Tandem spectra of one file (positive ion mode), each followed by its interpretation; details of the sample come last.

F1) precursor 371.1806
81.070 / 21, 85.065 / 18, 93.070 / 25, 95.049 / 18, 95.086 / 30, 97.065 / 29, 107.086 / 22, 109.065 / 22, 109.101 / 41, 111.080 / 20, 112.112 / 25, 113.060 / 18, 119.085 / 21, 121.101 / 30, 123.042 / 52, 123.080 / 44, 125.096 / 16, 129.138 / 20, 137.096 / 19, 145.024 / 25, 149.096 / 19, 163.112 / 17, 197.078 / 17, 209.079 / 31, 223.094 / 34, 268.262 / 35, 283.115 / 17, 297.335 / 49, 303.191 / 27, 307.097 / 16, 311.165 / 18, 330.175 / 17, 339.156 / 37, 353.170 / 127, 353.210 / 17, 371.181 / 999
Precursor loses H2O to 353.170. Small ions: 163.112 C11H15O+, 149.096 C10H13O+, 137.096 C9H13O+, 129.138 C7H17N2+, 125.096 C8H13O+, 123.080 C8H11O+, 121.101 C9H13+, 119.085 C9H11+, 113.060 C6H9O2+, 112.112 C7H14N+, 111.080 C7H11O+, 109.101 C8H13+, 109.065 C7H9O+, 107.086 C8H11+, 97.065 C6H9O+, 95.086 C7H11+, 95.049 C6H7O+, 93.070 C7H9+, 85.065 C5H9O+, 81.070 C6H9+. Retention 9.9 min.

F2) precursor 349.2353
81.070 / 21 "C6H9+", 85.065 / 12 "C5H9O+", 93.070 / 17 "C7H9+", 95.085 / 21 "C7H11+", 97.065 / 16 "C6H9O+", 105.070 / 16 "C8H9+", 107.086 / 35 "C8H11+", 109.065 / 16 "C7H9O+", 109.101 / 20 "C8H13+", 111.081 / 14 "C7H11O+", 119.085 / 24 "C9H11+", 121.101 / 33 "C9H13+", 123.042 / 14 "C5H8NaO2+", 123.080 / 24 "C8H11O+", 123.117 / 14 "C9H15+", 133.101 / 15 "C10H13+", 135.080 / 12 "C9H11O+", 135.117 / 11 "C10H15+", 137.096 / 15 "C9H13O+", 145.101 / 18 "C11H13+", 149.096 / 22 "C10H13O+", 163.112 / 13 "C11H15O+ loss of C8H19NaO3", 165.091 / 38 "C10H13O2+ loss of C9H21NaO2", 179.107 / 20 "C11H15O2+ loss of C8H19NaO2", 193.086 / 39, 247.094 / 86, 289.179 / 14, 291.120 / 16, 291.156 / 21, 299.200 / 15, 313.176 / 17, 317.171 / 21, 317.209 / 12 "C18H30NaO3+ loss of CH4O", 331.190 / 14, 331.226 / 17 "C19H32NaO3+ loss of H2O", 349.235 / 999 "precursor"
Ion C19H34NaO4+, likely [M+Na]+ of C19H34O4; structure open. This ion alone may not settle the call. Retention 10.2 min.

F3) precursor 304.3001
91.054 / 423 "C7H7+", 212.237 / 261 "C14H30N+ loss of C7H8", 304.300 / 999 "precursor"
Benzododecinium, CCCCCCCCCCCC[N+](C)(C)Cc1ccccc1 or a close isomer (C21H38N, [M]+). Likely class: Benzene and substituted derivatives. Retention 10.1 min.
Possible structures for C21H38N [M]+ (probability): Benzododecinium, CCCCCCCCCCCC[N+](C)(C)Cc1ccccc1 0.97; not listed 0.03

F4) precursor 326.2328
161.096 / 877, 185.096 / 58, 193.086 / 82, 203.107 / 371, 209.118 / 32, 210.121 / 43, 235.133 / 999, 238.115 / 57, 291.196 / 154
Ion C18H32NO4+, likely [M+NH4]+ of C18H28O4; structure open. Much of the strong signal is not assigned to this ion. Retention 10.2 min.

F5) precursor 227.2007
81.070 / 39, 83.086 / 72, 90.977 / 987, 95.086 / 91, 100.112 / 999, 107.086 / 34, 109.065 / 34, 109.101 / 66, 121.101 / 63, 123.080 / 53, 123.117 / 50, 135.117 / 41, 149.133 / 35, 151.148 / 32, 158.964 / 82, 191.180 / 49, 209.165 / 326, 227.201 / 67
The ion is C14H27O2+. This scan alone may not settle the call. Much of the strong signal is not assigned to this ion. Retention 10.0 min.

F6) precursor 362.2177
79.054 / 149 "C6H7+", 81.070 / 259 "C6H9+", 83.086 / 228 "C6H11+", 85.065 / 226 "C5H9O+", 90.977 / 141, 93.070 / 280 "C7H9+", 95.049 / 290 "C6H7O+", 95.086 / 411 "C7H11+", 97.065 / 880 "C6H9O+", 99.044 / 999 "C5H7O2+", 99.081 / 120 "C6H11O+", 101.060 / 422 "C5H9O2+", 107.086 / 224 "C8H11+", 109.065 / 280 "C7H9O+", 109.101 / 259 "C8H13+", 111.081 / 514 "C7H11O+", 113.060 / 685 "C6H9O2+", 115.075 / 302 "C6H11O2+", 119.085 / 125 "C9H11+", 121.101 / 204 "C9H13+", 123.080 / 391 "C8H11O+", 123.117 / 107 "C9H15+", 125.060 / 133 "C7H9O2+", 125.096 / 146 "C8H13O+", 131.070 / 99 "C6H11O3+", 133.101 / 104 "C10H13+", 137.096 / 177 "C9H13O+", 139.075 / 99 "C8H11O2+", 141.091 / 151 "C8H13O2+", 149.096 / 133 "C10H13O+", 153.091 / 147 "C9H13O2+", 157.086 / 219 "C8H13O3+", 167.994 / 135, 228.233 / 104 "C14H30NO+ loss of C3H2O6", 288.124 / 105, 345.207 / 117
Ion C17H32NO7+, likely [M+NH4]+ of C17H28O7; structure open. Retention 10.0 min.

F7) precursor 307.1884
81.070 / 45 "C6H9+", 83.049 / 44 "C5H7O+", 83.086 / 139 "C6H11+", 95.086 / 85 "C7H11+", 105.070 / 45 "C8H9+", 107.086 / 314 "C8H11+", 109.101 / 140 "C8H13+ loss of C8H15NaO4", 119.086 / 81 "C9H11+ loss of C7H17NaO4", 121.101 / 79 "C9H13+ loss of C7H15NaO4", 123.081 / 50 "C8H11O+ loss of C8H17NaO3", 125.096 / 41 "C8H13O+ loss of C8H15NaO3", 133.101 / 72 "C10H13+ loss of C6H15NaO4", 135.080 / 140 "C9H11O+ loss of C7H17NaO3", 135.117 / 43 "C10H15+ loss of C6H13NaO4", 137.096 / 40 "C9H13O+ loss of C7H15NaO3", 145.101 / 51 "C11H13+ loss of C5H15NaO4", 147.081 / 69 "C10H11O+ loss of C6H17NaO3", 147.117 / 40 "C11H15+ loss of C5H13NaO4", 153.091 / 75 "C9H13O2+ loss of C7H15NaO2", 159.117 / 149 "C12H15+ loss of C4H13NaO4", 161.133 / 79 "C12H17+ loss of C4H11NaO4", 165.091 / 113 "C10H13O2+ loss of C6H15NaO2", 173.133 / 91 "C13H17+ loss of C3H11NaO4", 175.076 / 51, 187.112 / 102 "C13H15O+ loss of C3H13NaO3", 191.106 / 47, 193.085 / 42, 205.122 / 293 "C13H17O2+ loss of C3H11NaO2", 233.117 / 88, 243.174 / 86, 249.110 / 108 "C12H18NaO4+ loss of C4H10", 249.183 / 43 "C14H26NaO2+ loss of C2H2O2", 261.185 / 61, 271.170 / 124, 289.180 / 77, 307.188 / 999 "precursor"
Ion C16H28NaO4+, likely [M+Na]+ of C16H28O4; structure open. This scan alone may not settle the call. Retention 10.0 min.

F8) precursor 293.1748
93.070 / 34, 95.049 / 50 "C6H7O+ loss of C11H18O3", 95.086 / 44 "C7H11+ loss of C10H14O4", 107.086 / 35, 109.101 / 30, 111.044 / 67 "C6H7O2+ loss of C11H18O2", 111.080 / 35, 119.086 / 32, 121.101 / 49 "C9H13+ loss of C8H12O4", 123.081 / 43 "C8H11O+ loss of C9H14O3", 123.117 / 31, 125.060 / 42 "C7H9O2+ loss of C10H16O2", 139.075 / 34, 149.096 / 37, 153.055 / 153 "C8H9O3+ loss of C9H16O", 163.039 / 35, 163.112 / 35, 181.050 / 274 "C9H9O4+ loss of C8H16", 181.122 / 46 "C11H17O2+ loss of C6H8O2", 191.107 / 210 "C12H15O2+ loss of C5H10O2", 195.101 / 57 "C11H15O3+ loss of C6H10O", 209.117 / 663 "C12H17O3+ loss of C5H8O", 219.102 / 99 "C13H15O3+ loss of C4H10O", 235.094 / 158, 235.130 / 35, 237.112 / 999 "C13H17O4+ loss of C4H8", 250.188 / 40, 251.191 / 175, 265.180 / 57 "C16H25O3+ loss of CO", 293.173 / 221 "precursor"
Ion C17H25O4+, likely [M+H]+ of C17H24O4; structure open. Retention 10.1 min.

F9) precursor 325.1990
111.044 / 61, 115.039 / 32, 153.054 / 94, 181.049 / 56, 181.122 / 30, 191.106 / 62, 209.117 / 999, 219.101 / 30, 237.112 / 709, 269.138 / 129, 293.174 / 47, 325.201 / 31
The ion is C16H30NaO5+. This scan alone may not settle the call. Much of the strong signal is not assigned to this ion. Retention 10.1 min.

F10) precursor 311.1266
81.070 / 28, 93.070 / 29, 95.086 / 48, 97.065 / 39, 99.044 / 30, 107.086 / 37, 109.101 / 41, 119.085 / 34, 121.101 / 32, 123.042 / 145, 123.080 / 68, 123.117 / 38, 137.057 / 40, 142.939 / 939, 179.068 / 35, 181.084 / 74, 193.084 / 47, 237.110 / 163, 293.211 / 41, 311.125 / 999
Small ions: 123.080 C8H11O+, 95.086 C7H11+. Retention 9.9 min.

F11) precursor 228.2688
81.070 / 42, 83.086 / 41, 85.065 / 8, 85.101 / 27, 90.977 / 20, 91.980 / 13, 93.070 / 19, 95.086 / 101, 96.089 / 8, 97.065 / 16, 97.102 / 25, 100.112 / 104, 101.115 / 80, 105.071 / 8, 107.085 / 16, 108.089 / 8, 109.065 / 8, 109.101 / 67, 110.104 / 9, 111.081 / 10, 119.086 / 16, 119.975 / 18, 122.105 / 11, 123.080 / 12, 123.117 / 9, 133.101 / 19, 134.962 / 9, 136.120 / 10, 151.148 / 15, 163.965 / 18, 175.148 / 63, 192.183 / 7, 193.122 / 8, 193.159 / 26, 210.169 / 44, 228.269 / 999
Tentative composition C15H34N+. This spectrum alone may not be enough to confirm it. Retention 9.9 min.

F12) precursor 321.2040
81.070 / 27 "C6H9+", 83.086 / 28 "C6H11+", 93.070 / 23 "C7H9+", 95.086 / 54 "C7H11+", 97.065 / 37 "C6H9O+", 107.086 / 49 "C8H11+", 109.065 / 28 "C7H9O+", 109.101 / 51 "C8H13+", 111.081 / 23 "C7H11O+", 119.086 / 31 "C9H11+", 121.101 / 50 "C9H13+", 123.081 / 28 "C8H11O+ loss of C9H19NaO3", 123.117 / 24 "C9H15+ loss of C8H15NaO4", 133.065 / 18 "C9H9O+ loss of C8H21NaO3", 133.101 / 32 "C10H13+ loss of C7H17NaO4", 135.117 / 22 "C10H15+ loss of C7H15NaO4", 137.057 / 19 "C6H10NaO2+ loss of C11H20O2", 137.096 / 18 "C9H13O+ loss of C8H17NaO3", 139.112 / 31 "C9H15O+ loss of C8H15NaO3", 147.117 / 21 "C11H15+ loss of C6H15NaO4", 149.133 / 27 "C11H17+ loss of C6H13NaO4", 187.111 / 18, 191.068 / 33 "C9H12NaO3+ loss of C8H18O", 191.143 / 27 "C13H19O+ loss of C4H11NaO3", 195.139 / 35 "C12H19O2+ loss of C5H11NaO2", 207.137 / 22, 209.153 / 35 "C13H21O2+ loss of C4H9NaO2", 219.138 / 19 "C14H19O2+ loss of C3H11NaO2", 233.152 / 20 "C13H22NaO2+ loss of C4H8O2", 243.174 / 19 "C17H23O+ loss of H7NaO3", 261.185 / 31 "C17H25O2+ loss of H5NaO2", 263.163 / 39, 289.179 / 21, 303.195 / 30, 303.232 / 30, 321.204 / 999 "precursor"
Tentative composition C17H30NaO4+. This ion alone may not settle the call. Retention 10.2 min.

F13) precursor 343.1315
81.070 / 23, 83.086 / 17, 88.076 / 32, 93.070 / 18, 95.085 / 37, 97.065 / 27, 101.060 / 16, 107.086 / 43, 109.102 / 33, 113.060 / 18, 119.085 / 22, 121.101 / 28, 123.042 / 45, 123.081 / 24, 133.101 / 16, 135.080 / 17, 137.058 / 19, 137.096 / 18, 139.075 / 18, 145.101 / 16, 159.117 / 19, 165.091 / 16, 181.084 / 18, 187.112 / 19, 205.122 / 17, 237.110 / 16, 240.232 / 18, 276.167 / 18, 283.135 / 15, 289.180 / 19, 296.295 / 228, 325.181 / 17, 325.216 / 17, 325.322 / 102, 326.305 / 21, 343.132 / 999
Small ions: 159.117 C12H15+, 137.096 C9H13O+, 135.080 C9H11O+, 133.101 C10H13+, 123.081 C8H11O+, 121.101 C9H13+, 119.085 C9H11+, 113.060 C6H9O2+, 109.102 C8H13+, 107.086 C8H11+, 101.060 C5H9O2+, 97.065 C6H9O+, 95.085 C7H11+, 93.070 C7H9+, 88.076 C4H10NO+, 83.086 C6H11+, 81.070 C6H9+. Retention 9.9 min.

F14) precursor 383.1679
89.060 / 200 "C4H9O2+", 93.070 / 97 "C7H9+", 95.049 / 91 "C6H7O+", 95.086 / 212 "C7H11+", 97.065 / 125 "C6H9O+", 99.044 / 89 "C5H7O2+", 107.086 / 109 "C8H11+", 109.065 / 114 "C7H9O+", 109.101 / 184 "C8H13+", 111.081 / 90 "C7H11O+", 113.060 / 112 "C6H9O2+", 121.063 / 723 "C6H10NaO+", 121.101 / 109 "C9H13+", 123.042 / 999 "C5H8NaO2+", 123.081 / 168 "C8H11O+", 125.096 / 89 "C8H13O+", 133.086 / 93 "C6H13O3+", 133.101 / 124 "C10H13+", 135.079 / 285 "C7H12NaO+", 137.057 / 831 "C6H10NaO2+", 145.102 / 99 "C11H13+", 151.074 / 146 "C7H12NaO2+", 163.073 / 107 "C8H12NaO2+", 164.081 / 189, 165.090 / 115, 179.068 / 343 "C8H12NaO3+", 181.084 / 158 "C8H14NaO3+", 193.084 / 124 "C9H14NaO3+ loss of C8H14O5", 195.100 / 152 "C9H16NaO3+ loss of C8H12O5", 209.078 / 148 "C9H14NaO4+ loss of C8H14O4", 211.095 / 92 "C9H16NaO4+ loss of C8H12O4", 223.095 / 97 "C10H16NaO4+ loss of C7H12O4", 237.111 / 223 "C11H18NaO4+ loss of C6H10O4", 253.105 / 387 "C11H18NaO5+ loss of C6H10O3", 295.152 / 143 "C14H24NaO5+ loss of C3H4O3", 345.205 / 300
Tentative composition C17H28NaO8+. Retention 10.0 min.

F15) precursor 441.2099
81.070 / 73 "C6H9+", 95.086 / 109 "C7H11+", 97.065 / 113 "C6H9O+", 107.086 / 88 "C8H11+", 109.065 / 71 "C7H9O+", 111.081 / 69 "C7H11O+", 119.086 / 56 "C9H11+", 121.062 / 239 "C6H10NaO+", 121.101 / 107 "C9H13+", 123.042 / 999 "C5H8NaO2+", 123.080 / 104 "C8H11O+", 135.080 / 53 "C9H11O+", 137.058 / 378 "C6H10NaO2+", 151.074 / 61, 163.074 / 66 "C8H12NaO2+", 164.081 / 78, 165.052 / 75 "C7H10NaO3+", 177.089 / 69 "C9H14NaO2+", 179.068 / 159 "C8H12NaO3+", 179.105 / 57 "C9H16NaO2+", 181.084 / 150 "C8H14NaO3+", 193.084 / 228 "C9H14NaO3+", 195.100 / 108 "C9H16NaO3+", 197.079 / 94 "C8H14NaO4+", 209.079 / 67 "C9H14NaO4+", 211.094 / 76 "C9H16NaO4+", 223.094 / 81 "C10H16NaO4+", 235.131 / 84 "C12H20NaO3+", 237.111 / 336 "C11H18NaO4+", 251.125 / 243 "C12H20NaO4+ loss of C8H14O5", 253.105 / 118 "C11H18NaO5+ loss of C9H16O4", 293.136 / 78 "C14H22NaO5+ loss of C6H12O4", 295.152 / 53 "C14H24NaO5+ loss of C6H10O4", 311.147 / 212 "C14H24NaO6+ loss of C6H10O3", 367.174 / 99 "C17H28NaO7+ loss of C3H6O2", 441.211 / 552 "precursor"
Ion C20H34NaO9+, likely [M+Na]+ of C20H34O9; structure open. Retention 10.2 min.

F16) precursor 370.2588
153.055 / 34, 181.050 / 36, 209.117 / 680 "C12H17O3+ loss of C8H19NO2", 237.112 / 999, 269.139 / 396 "C14H21O5+ loss of C6H15N", 293.175 / 233 "C17H25O4+ loss of C3H11NO", 296.331 / 37, 325.201 / 446 "C18H29O5+ loss of C2H7N", 329.172 / 35
Tentative composition C20H36NO5+. Retention 10.1 min.

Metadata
Source given for the study: environmental samples
Acquired on: Q Exactive
Study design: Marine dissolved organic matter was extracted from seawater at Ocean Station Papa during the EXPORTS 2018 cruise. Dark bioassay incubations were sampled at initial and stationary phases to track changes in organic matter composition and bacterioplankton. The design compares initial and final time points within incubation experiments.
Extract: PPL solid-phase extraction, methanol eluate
Time: initial
Material: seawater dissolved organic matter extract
Setting: dark incubation experiment
Title: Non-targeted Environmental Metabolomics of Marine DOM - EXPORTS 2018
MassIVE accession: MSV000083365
